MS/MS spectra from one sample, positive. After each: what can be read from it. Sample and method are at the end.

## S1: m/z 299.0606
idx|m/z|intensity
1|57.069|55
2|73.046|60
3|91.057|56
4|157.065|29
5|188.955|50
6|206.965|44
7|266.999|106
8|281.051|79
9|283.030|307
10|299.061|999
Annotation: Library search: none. Formula: undetermined. Small ions: 57.069 C4H9+. It comes off at 0.9 min.

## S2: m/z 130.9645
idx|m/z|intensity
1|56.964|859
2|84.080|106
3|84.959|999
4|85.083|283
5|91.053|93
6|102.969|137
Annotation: Reads as inorganic or metal-containing ion. It comes off at 0.9 min.

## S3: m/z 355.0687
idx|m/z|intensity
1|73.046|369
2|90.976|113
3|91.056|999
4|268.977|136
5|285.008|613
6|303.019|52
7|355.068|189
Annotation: Reads as siloxane background ion. It comes off at 0.9 min.

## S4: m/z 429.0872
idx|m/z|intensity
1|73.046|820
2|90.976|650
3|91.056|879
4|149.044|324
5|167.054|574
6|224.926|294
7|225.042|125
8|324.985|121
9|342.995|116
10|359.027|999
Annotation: Reads as siloxane background ion. It comes off at 0.9 min.

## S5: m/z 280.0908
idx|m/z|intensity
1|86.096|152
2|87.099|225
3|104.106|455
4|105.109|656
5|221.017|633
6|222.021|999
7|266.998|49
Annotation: The ion is C8H20NNaO6P+. Much of the strong signal is not assigned to this ion. It comes off at 1.0 min.

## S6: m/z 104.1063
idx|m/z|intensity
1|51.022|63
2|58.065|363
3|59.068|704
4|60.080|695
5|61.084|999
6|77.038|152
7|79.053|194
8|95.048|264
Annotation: The ion is C5H14NO+. Possibly formed in the source. Much of the strong signal is not assigned to this ion. It comes off at 1.0 min.

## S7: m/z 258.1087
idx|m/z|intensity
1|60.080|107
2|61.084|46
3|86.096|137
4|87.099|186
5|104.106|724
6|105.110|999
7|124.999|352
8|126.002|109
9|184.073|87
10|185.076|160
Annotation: The ion is C8H21NO6P+. It comes off at 1.0 min.

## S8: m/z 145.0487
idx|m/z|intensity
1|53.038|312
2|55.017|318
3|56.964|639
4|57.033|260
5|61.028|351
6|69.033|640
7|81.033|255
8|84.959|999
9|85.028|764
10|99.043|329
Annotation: The ion is C6H9O4+. It comes off at 1.1 min.
Peaks:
- 53.038 = C4H5+ (C2H4O4 lost)
- 55.017 = C3H3O+ (C3H6O3 lost)
- 57.033 = C3H5O+ (C3H4O3 lost)
- 61.028 = C2H5O2+ (C4H4O2 lost)
- 69.033 = C4H5O+ (C2H4O3 lost)
- 81.033 = C5H5O+ (CH2O2 + H2O lost)
- 85.028 = C4H5O2+ (C2H4O2 lost)
- 99.043 = C5H7O2+ (CH2O2 lost)

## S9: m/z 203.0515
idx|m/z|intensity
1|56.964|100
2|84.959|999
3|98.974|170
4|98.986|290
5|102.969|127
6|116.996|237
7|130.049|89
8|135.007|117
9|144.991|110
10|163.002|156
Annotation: Reads as calcium adduct ion (CaC6H15N2OS+). It comes off at 1.1 min.

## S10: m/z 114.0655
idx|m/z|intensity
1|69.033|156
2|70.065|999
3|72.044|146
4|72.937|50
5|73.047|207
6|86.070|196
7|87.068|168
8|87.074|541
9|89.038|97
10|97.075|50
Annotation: The ion is C4H8N3O+. This scan alone may not settle the call. It comes off at 1.1 min.

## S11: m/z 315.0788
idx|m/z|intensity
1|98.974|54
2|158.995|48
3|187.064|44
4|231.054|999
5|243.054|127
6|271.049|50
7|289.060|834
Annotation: The ion is C10H16N2NaO8+. This scan alone may not settle the call. Much of the strong signal is not assigned to this ion. It comes off at 1.1 min.

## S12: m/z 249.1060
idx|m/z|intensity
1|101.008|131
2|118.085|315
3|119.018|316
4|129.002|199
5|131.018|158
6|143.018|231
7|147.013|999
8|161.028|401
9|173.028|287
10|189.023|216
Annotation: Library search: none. Formula: undetermined. Small ions: 118.085 C5H12NO2+. It comes off at 1.1 min.

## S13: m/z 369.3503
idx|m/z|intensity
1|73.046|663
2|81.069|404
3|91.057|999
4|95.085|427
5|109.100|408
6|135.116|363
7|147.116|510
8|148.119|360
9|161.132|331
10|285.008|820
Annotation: The ion is C27H45+. This scan alone may not settle the call. It comes off at 1.1 min.
Peaks:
- 81.069 = C6H9+
- 95.085 = C7H11+
- 109.100 = C8H13+
- 135.116 = C10H15+
- 147.116 = C11H15+
- 161.132 = C12H17+
Candidates, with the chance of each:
- 0.16 Cholestan-3-One, CC(C)CCCC(C)C1CCC2C3CCC4CC(=O)CCC4(C)C3CCC12C as [M+H-H2O]+
- 0.06 5-beta-cholestan-3-beta,6-beta-diol, CC(C)CCCC(C)C1CCC2C3CC(O)C4CC(O)CCC4(C)C3CCC12C as [M+H-2H2O]+
- 0.06 5beta-cholestane-3alpha,7alpha-diol, CC(C)CCCC(C)C1CCC2C3C(O)CC4CC(O)CCC4(C)C3CCC12C as [M+H-2H2O]+
- 0.05 5alpha-Hydroxycholesterol, CC(C)CCCC(C)C1CCC2C3CCC4(O)CC(O)CCC4(C)C3CCC12C as [M+H-2H2O]+
- 0.05 CC(C)CCCC(C)C1CCC2C3CCC4CC(O)CC(O)C4(C)C3CCC12C as [M+H-2H2O]+
- 0.62 other

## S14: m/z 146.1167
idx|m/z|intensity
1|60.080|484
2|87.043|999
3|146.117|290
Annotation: Tentatively Deoxycarnitine, C[N+](C)(C)CCCC(=O)O (C7H16NO2, [M]+). It comes off at 1.1 min.
Peaks:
- 60.080 = C3H10N+ (C4H6O2 lost)
- 87.043 = C4H7O2+ (C3H9N lost)
- 146.117 = C7H16NO2+ (precursor)
Candidates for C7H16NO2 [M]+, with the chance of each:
- 0.67 Deoxycarnitine, C[N+](C)(C)CCCC(=O)O
- 0.16 Acetylcholine, CC(=O)OCC[N+](C)(C)C
- 0.17 other

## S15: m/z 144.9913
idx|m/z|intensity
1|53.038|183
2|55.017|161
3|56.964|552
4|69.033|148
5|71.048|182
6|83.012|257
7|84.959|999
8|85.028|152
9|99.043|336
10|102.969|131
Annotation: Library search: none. Formula: undetermined. Small ions: 83.012 C4H3O2+. It comes off at 1.1 min.

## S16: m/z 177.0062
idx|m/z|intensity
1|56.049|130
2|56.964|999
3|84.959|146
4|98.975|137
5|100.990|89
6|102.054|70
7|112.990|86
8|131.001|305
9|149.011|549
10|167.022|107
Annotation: Reads as metal adduct ion. It comes off at 1.2 min.

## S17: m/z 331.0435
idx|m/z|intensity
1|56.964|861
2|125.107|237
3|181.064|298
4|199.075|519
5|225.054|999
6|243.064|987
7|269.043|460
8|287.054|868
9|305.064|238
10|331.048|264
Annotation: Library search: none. Formula: undetermined. Losses from the precursor: CO2 to 287.054. Small ions: 125.107 C7H13N2+. It comes off at 1.2 min.

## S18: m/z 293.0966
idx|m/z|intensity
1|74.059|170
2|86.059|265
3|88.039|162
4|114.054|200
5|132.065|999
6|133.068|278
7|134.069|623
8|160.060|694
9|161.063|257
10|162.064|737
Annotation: [M+H]+ of C10H16N2O8, probably EDTA, O=C(O)CN(CCN(CC(=O)O)CC(=O)O)CC(=O)O. It comes off at 1.2 min.
Peaks:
- 74.059 = C3H8NO+
- 86.059 = C4H8NO+
- 88.039 = C3H6NO2+
- 114.054 = C5H8NO2+
- 132.065 = C5H10NO3+
- 160.060 = C6H10NO4+ (piece *CCN(CC(=O)O)CC(=O)O)
Candidates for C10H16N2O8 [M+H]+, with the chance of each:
- 0.85 EDTA, O=C(O)CN(CCN(CC(=O)O)CC(=O)O)CC(=O)O
- 0.15 other

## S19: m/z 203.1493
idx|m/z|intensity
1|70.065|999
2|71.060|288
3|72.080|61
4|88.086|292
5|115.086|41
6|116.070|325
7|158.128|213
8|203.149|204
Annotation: Tentatively Symmetric dimethylarginine, CN=C(NC)NCCCC(N)C(=O)O (C8H18N4O2, [M+H]+). Class: Carboxylic acids and derivatives. It comes off at 1.2 min.
Peaks:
- 70.065 = C4H8N+
- 71.060 = C3H7N2+
- 72.080 = C4H10N+
- 88.086 = C3H10N3+
- 115.086 = C5H11N2O+ (C3H8N2O lost)
- 116.070 = C5H10NO2+ (C3H9N3 lost)
- 158.128 = C7H16N3O+ (CH3NO lost)
- 203.149 = C8H19N4O2+ (precursor)
Candidates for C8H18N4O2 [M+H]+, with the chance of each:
- 0.52 Symmetric dimethylarginine, CN=C(NC)NCCCC(N)C(=O)O
- 0.12 N,N-dimethylarginine, [H]N=C(NCCCC(N)C(=O)O)N(C)C
- 0.36 other

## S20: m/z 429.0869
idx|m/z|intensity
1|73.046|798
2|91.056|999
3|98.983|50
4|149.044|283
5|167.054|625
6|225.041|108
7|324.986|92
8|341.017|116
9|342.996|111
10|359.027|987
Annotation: Reads as siloxane background ion. It comes off at 1.2 min.

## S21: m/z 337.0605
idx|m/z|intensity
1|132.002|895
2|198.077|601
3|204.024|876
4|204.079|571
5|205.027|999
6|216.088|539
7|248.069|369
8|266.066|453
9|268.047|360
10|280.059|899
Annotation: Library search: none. Formula: undetermined. It comes off at 1.2 min.

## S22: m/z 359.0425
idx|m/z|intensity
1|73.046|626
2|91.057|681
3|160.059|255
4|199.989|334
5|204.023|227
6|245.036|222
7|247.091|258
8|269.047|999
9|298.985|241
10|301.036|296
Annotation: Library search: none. Formula: undetermined. It comes off at 1.2 min.

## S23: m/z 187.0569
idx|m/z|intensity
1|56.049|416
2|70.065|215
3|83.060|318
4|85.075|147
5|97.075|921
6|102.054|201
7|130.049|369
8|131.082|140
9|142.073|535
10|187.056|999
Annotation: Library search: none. Formula: undetermined. Small ions: 130.049 C5H8NO3+, 83.060 C4H7N2+, 56.049 C3H6N+. It comes off at 1.2 min.

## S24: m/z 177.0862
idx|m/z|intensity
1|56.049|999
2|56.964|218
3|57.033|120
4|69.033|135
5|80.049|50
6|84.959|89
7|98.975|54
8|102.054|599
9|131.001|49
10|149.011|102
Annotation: Likely formula C6H12N2O4 ([M+H]+, ion C6H13N2O4+). It comes off at 1.2 min.
Peaks:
- 56.049 = C3H6N+
- 57.033 = C3H5O+
- 69.033 = C4H5O+
- 80.049 = C5H6N+ (CH7NO4 lost)
- 102.054 = C4H8NO2+ (C2H5NO2 lost)
Candidates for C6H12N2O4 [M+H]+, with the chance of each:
- 0.44 Ethylenediaminediacetic acid, O=C(O)CNCCNCC(=O)O
- 0.19 2-amino-4-(2-aminoacetyl)oxybutanoic acid, NCC(=O)OCCC(N)C(=O)O
- 0.06 2-amino-3-(carboxymethylamino)butanoic acid, CC(NCC(=O)O)C(N)C(=O)O
- 0.31 other

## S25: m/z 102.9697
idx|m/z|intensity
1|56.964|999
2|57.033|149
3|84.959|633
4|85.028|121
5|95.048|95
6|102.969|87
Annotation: Reads as calcium adduct ion (CaCH3O3+). It comes off at 1.2 min.

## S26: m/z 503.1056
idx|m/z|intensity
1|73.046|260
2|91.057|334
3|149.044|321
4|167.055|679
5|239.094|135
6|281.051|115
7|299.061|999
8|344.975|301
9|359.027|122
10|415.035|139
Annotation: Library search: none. Formula: undetermined. Small ions: 167.055 C6H7N4O2+, 149.044 C6H5N4O+. It comes off at 1.2 min.

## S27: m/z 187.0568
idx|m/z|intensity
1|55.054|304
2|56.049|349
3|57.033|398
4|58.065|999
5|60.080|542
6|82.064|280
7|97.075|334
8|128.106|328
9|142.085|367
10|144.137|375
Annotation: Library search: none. Formula: undetermined. Small ions: 82.064 C5H8N+, 57.033 C3H5O+, 56.049 C3H6N+, 55.054 C4H7+. It comes off at 1.2 min.

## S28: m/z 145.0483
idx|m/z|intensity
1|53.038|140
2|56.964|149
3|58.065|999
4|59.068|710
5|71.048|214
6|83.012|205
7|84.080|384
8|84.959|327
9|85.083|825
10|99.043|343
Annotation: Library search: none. Formula: undetermined. Losses from the precursor: CH2O2 to 99.043, C2H2O3 to 71.048. Small ions: 99.043 C5H7O2+, 83.012 C4H3O2+, 71.048 C4H7O+, 53.038 C4H5+. It comes off at 1.3 min.

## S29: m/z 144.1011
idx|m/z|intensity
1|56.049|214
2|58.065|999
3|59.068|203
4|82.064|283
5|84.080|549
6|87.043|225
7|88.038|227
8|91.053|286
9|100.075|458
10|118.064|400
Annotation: Tentative composition C7H14NO2+. This scan alone may not settle the call. It comes off at 1.3 min.
Peaks:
- 56.049 = C3H6N+ (C4H8O2 lost)
- 58.065 = C3H8N+ (C4H6O2 lost)
- 82.064 = C5H8N+ (C2H6O2 lost)
- 84.080 = C5H10N+ (C2H4O2 lost)
- 87.043 = C4H7O2+ (C3H7N lost)
- 88.038 = C3H6NO2+ (C4H8 lost)
- 91.053 = C7H7+ (2 H2O + NH3 lost)
- 100.075 = C5H10NO+ (C2H4O lost)

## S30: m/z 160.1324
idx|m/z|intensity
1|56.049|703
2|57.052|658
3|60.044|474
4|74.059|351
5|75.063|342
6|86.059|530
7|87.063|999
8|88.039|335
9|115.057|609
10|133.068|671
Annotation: Tentative composition C8H18NO2+. Much of the strong signal is not assigned to this ion. It comes off at 1.3 min.

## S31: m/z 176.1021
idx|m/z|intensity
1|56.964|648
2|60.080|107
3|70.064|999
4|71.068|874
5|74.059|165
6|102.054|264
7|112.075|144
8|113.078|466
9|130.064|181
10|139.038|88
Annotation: The ion is C6H14N3O3+. It comes off at 1.3 min.

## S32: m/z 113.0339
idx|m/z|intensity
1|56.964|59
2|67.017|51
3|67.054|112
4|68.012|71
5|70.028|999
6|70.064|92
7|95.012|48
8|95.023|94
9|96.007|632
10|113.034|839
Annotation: Tentatively Uracil, O=c1cc[nH]c(=O)[nH]1 (C4H4N2O2, [M+H]+). It comes off at 1.3 min.
Peaks:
- 68.012 = C3H2NO+ (CH3NO lost)
- 70.028 = C3H4NO+ (HNCO lost)
- 95.023 = C4H3N2O+ (H2O lost)
- 96.007 = C4H2NO2+ (NH3 lost)
- 113.034 = C4H5N2O2+ (precursor)
Candidates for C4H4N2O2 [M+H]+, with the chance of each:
- 0.60 Uracil, O=c1cc[nH]c(=O)[nH]1
- 0.40 other

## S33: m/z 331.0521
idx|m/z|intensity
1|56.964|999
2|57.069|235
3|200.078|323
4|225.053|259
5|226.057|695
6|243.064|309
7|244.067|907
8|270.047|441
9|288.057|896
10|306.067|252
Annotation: Tentative composition C10H16KN2O8+. Another ion of the same compound would help confirm this. It comes off at 1.3 min.

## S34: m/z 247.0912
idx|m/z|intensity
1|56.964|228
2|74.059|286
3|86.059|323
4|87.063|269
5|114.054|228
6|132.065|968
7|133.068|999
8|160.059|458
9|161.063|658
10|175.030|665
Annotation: Tentative composition C9H15N2O6+. Class: Carboxylic acids and derivatives. It comes off at 1.3 min.
Peaks:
- 74.059 = C3H8NO+
- 86.059 = C4H8NO+
- 114.054 = C5H8NO2+
- 132.065 = C5H10NO3+
- 160.059 = C6H10NO4+ (C3H5NO2 lost)
Candidates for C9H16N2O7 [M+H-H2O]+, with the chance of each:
- 0.24 O=C(O)CN(CO)CCN(CC(=O)O)CC(=O)O
- 0.76 other

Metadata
Organism or sample type: Homo sapiens
Acquired on: Orbitrap Fusion Lumos
Study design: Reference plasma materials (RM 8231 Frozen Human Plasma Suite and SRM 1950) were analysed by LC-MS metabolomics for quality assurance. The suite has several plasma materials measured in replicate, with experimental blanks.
Material: plasma (NIST RM 8231 suite)
Extract: cold ethanol protein precipitation
Group: suite 3 material A
Method: C18 HSS T3, positive mode
Title: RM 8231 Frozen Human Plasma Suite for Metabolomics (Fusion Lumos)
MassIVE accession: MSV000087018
